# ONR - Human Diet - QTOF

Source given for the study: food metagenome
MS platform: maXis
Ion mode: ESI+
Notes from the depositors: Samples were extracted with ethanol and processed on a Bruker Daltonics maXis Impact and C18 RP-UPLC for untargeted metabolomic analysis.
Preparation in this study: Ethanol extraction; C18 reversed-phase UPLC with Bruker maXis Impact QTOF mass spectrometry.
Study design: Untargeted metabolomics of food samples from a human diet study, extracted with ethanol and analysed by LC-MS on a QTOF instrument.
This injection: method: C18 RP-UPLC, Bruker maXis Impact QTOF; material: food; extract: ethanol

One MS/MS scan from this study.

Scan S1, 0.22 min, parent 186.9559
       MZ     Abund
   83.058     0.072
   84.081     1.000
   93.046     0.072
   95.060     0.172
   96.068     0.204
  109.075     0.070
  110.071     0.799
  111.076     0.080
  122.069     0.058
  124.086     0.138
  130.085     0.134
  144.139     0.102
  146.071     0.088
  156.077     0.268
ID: No formula scored well. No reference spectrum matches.
